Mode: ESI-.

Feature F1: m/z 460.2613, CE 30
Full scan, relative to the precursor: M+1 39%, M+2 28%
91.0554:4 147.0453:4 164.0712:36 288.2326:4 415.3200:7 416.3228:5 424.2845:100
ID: A weak lead: FA 18:3 amide of phenylalanine, C27H39NO3, [M+Cl]-. Observed at 380 s.
Peak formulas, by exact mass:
  424.2845 = C27H38NO3-
  164.0712 = C9H10NO2-
  147.0453 = C9H7O2-
  91.0554 = C7H7-

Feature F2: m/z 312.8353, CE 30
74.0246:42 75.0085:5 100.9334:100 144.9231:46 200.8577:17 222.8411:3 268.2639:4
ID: Likely inorganic or metal-containing ion. Observed at 382 s.

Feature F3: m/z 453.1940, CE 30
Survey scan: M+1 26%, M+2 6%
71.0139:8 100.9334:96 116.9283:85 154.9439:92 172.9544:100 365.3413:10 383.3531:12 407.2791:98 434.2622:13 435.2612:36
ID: Low-mass fragments fit 71.0139 C3H3O2-. Observed at 384 s.

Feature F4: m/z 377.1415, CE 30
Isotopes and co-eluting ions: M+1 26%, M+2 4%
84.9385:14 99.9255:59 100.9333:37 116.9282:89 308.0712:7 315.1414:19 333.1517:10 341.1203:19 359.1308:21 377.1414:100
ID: Mass differences fit H2O to 359.1308, 2 H2O to 341.1203, CO2 to 333.1517. Observed at 385 s.

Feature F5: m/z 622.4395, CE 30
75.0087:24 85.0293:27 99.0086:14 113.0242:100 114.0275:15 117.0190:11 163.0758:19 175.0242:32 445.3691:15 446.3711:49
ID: Tentatively Daucosterol, CCC(CCC(C)C1CCC2C3CC=C4CC(OC5OC(CO)C(O)C(O)C5O)CCC4(C)C3CCC12C)C(C)C or a related isomer (C35H60O6, [M+HCOO]-). Likely class: Steroids and steroid derivatives. What was isolated is the M+1 isotope of that ion. The spectrum may be mixed. Observed at 381 s.

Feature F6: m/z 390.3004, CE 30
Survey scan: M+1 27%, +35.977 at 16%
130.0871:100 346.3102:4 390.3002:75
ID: A weak lead: FA 18:3 amide of leucine, C24H41NO3, [M-H]-. Observed at 382 s.
Peak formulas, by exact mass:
  390.3002 = C24H40NO3- (precursor)
  346.3102 = C23H40NO-
  130.0871 = C6H12NO2-

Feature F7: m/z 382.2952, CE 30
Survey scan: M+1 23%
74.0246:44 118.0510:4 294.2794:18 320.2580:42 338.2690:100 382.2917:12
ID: Probably FA 18:1 amide of threonine, C22H41NO4, as [M-H]-. Observed at 386 s.
Peak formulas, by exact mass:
  382.2917 = C22H40NO4- (precursor)
  338.2690 = C20H36NO3-
  320.2580 = C20H34NO2-
  294.2794 = C19H36NO-
  74.0246 = C2H4NO2-

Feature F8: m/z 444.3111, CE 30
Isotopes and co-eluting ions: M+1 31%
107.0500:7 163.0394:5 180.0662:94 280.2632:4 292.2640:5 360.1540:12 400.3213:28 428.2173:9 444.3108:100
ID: A weak lead: FA 18:1 amide of tyrosine, C27H43NO4, [M-H]-. Observed at 382 s.
Peak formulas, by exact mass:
  444.3108 = C27H42NO4- (precursor)
  400.3213 = C26H42NO2-
  292.2640 = C19H34NO-
  280.2632 = C18H34NO-
  180.0662 = C9H10NO3-
  163.0394 = C9H7O3-
  107.0500 = C7H7O-

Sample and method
Organism: Mus musculus
Instrument: Thermo Orbitrap Exploris 120
Strain: C57BL/6J
Extract: 80% methanol-water
Dose: 24 mg/kg
Time: 8 weeks
Treatment: sodium fluoride (gavage)
Material: ileal contents
Study: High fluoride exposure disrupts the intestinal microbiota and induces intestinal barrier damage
